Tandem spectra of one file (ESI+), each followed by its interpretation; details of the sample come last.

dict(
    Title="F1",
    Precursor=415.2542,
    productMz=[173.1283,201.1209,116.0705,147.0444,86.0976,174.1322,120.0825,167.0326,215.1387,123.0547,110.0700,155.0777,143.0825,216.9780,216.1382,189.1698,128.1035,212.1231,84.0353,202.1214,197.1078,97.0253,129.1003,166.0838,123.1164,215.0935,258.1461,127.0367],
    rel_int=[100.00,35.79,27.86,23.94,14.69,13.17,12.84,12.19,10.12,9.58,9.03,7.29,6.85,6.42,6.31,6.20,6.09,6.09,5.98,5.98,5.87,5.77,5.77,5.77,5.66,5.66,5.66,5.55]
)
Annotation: By mass alone: 123.1164 C9H15+, 116.0705 C5H10NO2+. RT 285 s.

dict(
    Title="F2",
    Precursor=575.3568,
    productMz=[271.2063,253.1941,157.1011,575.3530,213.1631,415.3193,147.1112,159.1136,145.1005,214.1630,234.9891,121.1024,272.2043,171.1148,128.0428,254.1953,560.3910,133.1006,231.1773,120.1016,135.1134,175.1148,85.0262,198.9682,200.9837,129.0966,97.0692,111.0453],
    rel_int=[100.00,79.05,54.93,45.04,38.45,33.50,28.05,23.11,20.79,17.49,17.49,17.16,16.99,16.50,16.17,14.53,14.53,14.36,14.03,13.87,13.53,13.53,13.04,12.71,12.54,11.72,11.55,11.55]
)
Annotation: Ion formula probably C33H51O8+. RT 355 s.

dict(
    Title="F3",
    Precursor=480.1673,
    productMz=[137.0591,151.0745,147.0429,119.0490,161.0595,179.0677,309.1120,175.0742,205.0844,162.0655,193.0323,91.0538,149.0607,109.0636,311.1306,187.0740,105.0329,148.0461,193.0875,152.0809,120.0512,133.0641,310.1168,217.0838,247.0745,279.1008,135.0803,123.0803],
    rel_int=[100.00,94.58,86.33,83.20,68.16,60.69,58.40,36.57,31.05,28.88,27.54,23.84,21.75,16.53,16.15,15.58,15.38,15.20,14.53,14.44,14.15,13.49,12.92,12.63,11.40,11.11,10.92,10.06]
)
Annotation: Ion C23H30NO8S+, likely [M+H]+ of C23H29NO8S; structure open. Confidence 0.77. RT 286 s.
Possible structures for C23H29NO8S [M+H]+ (probability): 0.16 COc1cc(C(SCC(N)C(=O)O)C(CO)Oc2ccc(C=CCO)cc2OC)ccc1O (in silico) | 0.84 not listed

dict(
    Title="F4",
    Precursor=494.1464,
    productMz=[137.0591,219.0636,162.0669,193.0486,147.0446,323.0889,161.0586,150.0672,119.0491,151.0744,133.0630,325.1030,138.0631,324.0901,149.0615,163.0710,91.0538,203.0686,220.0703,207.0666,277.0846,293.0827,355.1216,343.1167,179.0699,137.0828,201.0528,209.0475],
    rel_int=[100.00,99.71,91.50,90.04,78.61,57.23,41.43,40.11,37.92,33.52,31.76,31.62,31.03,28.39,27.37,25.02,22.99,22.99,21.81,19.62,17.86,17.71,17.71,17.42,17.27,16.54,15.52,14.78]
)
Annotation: Ion formula probably C23H28NO9S+. Confidence 0.78. RT 288 s.

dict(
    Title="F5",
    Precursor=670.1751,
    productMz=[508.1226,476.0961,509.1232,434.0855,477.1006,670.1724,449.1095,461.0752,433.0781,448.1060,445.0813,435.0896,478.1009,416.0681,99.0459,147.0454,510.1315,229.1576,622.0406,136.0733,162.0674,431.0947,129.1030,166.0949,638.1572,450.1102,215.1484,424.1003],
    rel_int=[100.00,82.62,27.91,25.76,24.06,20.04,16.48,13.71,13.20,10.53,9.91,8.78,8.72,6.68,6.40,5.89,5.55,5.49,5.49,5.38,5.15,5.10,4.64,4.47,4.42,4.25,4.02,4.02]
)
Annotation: Ranked ion formulas (unconfirmed): C32H32NO15+, score 0.19. Losses from the precursor: C6H10O5 to 508.1226. RT 326 s.

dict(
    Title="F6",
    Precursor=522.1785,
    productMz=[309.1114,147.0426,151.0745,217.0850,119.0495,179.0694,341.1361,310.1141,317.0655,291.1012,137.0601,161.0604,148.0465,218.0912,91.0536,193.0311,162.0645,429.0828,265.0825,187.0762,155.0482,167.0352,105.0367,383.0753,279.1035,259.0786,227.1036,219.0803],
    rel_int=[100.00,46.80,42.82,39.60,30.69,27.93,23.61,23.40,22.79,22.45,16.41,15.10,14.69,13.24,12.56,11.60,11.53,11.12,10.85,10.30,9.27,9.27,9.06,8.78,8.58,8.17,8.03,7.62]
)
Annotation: By mass alone: 91.0536 C7H7+. RT 318 s.

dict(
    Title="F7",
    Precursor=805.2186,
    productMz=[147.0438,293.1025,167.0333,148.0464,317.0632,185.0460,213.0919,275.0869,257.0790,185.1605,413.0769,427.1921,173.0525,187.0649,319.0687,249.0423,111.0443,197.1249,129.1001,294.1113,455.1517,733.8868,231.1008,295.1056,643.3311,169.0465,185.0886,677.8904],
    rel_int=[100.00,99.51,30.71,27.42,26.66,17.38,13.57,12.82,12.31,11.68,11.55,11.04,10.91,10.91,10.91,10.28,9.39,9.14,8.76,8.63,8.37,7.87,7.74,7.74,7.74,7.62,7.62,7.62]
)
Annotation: By mass alone: 111.0443 C6H7O2+. RT 315 s.

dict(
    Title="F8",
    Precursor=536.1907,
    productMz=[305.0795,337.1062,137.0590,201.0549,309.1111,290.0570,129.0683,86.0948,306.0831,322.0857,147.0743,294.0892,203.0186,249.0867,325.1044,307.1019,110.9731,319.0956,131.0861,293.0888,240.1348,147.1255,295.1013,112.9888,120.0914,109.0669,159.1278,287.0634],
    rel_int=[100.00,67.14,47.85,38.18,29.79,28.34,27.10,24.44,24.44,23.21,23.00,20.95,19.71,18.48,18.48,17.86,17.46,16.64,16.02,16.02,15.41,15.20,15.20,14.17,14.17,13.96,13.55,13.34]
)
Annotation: By mass alone: 131.0861 C10H11+. RT 363 s.

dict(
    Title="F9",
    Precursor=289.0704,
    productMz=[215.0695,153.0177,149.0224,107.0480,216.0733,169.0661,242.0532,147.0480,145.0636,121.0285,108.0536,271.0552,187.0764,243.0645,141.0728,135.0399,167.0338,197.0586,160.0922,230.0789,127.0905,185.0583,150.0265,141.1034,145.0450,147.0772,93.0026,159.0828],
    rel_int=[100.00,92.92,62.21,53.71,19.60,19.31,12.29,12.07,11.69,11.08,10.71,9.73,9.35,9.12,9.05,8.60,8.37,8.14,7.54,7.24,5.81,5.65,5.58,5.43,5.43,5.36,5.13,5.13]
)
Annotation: Ion formula probably C15H13O6+. Another ion of the same compound would help confirm this. Confidence 0.89. RT 277 s.

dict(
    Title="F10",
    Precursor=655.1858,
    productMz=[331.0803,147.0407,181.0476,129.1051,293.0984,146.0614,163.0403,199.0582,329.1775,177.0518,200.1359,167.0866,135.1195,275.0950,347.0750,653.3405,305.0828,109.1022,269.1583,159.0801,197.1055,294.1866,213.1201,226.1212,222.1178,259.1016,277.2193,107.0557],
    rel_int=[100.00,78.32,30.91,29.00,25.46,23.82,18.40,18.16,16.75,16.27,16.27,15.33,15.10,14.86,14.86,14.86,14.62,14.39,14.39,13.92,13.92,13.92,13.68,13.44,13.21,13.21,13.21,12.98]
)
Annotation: Losses from the precursor: C12H20O10 to 331.0803. By mass alone: 109.1022 C8H13+. RT 306 s.

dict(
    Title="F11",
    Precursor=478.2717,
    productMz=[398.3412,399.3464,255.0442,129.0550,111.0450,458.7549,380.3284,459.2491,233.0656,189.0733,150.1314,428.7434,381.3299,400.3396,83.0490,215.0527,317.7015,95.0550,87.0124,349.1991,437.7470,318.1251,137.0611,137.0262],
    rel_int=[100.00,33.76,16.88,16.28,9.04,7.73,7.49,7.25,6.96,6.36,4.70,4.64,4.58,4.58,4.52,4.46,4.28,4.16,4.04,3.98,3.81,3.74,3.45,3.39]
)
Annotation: By mass alone: 129.0550 C6H9O3+, 111.0450 C6H7O2+. RT 361 s.

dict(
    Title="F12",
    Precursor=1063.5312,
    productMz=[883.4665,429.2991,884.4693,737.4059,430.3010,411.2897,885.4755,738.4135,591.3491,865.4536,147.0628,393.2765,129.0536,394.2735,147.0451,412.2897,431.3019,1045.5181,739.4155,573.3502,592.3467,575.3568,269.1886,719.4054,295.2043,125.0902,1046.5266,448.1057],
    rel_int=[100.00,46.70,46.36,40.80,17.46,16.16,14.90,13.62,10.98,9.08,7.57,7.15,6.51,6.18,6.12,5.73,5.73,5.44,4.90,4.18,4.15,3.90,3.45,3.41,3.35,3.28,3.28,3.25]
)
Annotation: Ion C51H83O23+, likely [M+H-H2O]+ of C51H84O24; structure open. A better scan would help confirm this. Confidence 0.85. RT 330 s.

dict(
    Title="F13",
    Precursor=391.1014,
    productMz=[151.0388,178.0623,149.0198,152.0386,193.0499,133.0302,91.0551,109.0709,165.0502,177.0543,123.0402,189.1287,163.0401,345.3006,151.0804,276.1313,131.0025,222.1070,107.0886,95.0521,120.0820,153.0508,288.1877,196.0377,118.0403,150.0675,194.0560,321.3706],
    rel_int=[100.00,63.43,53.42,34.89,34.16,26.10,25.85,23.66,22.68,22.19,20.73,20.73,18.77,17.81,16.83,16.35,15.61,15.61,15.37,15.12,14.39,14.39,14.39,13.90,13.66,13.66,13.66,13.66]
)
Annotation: By mass alone: 91.0551 C7H7+. Commonly read as 91.0551 (benzyl or tropylium), though other structures fit. RT 272 s.

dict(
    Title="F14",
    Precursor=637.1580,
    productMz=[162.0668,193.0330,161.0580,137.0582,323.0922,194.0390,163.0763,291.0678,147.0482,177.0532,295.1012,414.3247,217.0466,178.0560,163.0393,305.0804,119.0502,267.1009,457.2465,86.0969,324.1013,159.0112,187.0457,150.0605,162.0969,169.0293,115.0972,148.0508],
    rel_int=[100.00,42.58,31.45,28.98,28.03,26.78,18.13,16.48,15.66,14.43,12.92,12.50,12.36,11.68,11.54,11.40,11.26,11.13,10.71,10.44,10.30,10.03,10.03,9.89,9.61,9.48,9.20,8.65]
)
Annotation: By mass alone: 115.0972 C4H11N4+, 86.0969 C5H12N+. RT 335 s.

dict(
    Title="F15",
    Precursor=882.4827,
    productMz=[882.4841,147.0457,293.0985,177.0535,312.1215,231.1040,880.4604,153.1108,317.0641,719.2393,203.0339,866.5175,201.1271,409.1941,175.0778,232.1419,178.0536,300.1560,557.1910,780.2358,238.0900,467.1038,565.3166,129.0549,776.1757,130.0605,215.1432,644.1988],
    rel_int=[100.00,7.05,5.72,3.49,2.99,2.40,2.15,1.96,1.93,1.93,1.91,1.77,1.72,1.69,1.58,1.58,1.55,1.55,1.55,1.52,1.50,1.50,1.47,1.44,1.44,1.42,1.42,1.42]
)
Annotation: By mass alone: 129.0549 C6H9O3+. RT 310 s.

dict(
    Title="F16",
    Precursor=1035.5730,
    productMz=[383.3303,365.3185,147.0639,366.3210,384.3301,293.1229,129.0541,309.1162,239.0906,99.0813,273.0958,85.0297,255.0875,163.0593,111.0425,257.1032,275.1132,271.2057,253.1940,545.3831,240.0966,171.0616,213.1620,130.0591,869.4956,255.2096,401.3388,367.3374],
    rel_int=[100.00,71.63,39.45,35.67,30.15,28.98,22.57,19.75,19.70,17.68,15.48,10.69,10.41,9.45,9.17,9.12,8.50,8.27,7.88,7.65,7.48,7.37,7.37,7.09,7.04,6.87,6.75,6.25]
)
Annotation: Ion C51H87O21+, likely [M+H]+ of C51H86O21; structure open. Confidence 0.86. RT 363 s.
Possible structures for C51H86O21 [M+H]+ (probability): 0.16 Spongiosides a, CC(C)CCC(O)C(C)C1C(OC2OC(CO)C(O)C(O)C2O)CC2C3CC=C4CC(OC5OC(CO)C(OC6OC(C)C(O)C(O)C6O)C(O)C5OC5OC(C)C(O)C(O)C5O)CCC4(C)C3CCC21C | 0.84 not listed

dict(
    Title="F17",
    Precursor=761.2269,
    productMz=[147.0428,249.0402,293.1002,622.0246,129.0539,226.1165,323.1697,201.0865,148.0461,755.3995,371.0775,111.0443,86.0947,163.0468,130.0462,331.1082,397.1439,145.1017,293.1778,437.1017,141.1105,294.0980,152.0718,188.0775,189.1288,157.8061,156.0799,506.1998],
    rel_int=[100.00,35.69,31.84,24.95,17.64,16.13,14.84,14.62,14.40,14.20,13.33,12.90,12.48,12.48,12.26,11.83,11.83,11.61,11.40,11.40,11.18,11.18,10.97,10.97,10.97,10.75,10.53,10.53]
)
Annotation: By mass alone: 145.1017 C11H13+, 111.0443 C6H7O2+. RT 316 s.

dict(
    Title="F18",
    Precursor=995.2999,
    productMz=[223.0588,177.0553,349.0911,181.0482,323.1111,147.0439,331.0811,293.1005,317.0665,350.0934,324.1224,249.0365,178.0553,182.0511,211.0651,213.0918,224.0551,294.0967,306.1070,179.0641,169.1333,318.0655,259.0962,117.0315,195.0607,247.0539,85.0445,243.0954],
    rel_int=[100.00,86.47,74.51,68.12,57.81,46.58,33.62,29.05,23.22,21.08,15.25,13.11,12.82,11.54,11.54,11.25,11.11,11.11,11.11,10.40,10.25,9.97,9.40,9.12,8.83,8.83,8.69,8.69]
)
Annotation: Ion formula probably C45H55O25+. Confidence 0.56. RT 312 s.

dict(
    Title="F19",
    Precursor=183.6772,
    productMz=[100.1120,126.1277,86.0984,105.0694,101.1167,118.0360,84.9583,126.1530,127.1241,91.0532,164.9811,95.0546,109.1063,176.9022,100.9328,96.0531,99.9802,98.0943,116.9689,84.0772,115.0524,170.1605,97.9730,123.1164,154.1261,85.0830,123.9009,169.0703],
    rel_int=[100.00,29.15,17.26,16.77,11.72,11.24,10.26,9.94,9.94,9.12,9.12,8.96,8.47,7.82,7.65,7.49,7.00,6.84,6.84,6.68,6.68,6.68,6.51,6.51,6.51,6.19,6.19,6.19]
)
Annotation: No confident match or formula. RT 302 s.

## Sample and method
Sample origin: Solanum tuberosum
MS platform: maXis Impact
Sample metadata: strain: Purple Majesty; treatment: raw (unprocessed); flesh color: Purple; material: potato tuber; method: C18 reversed-phase, positive polarity, maXis Impact
Title: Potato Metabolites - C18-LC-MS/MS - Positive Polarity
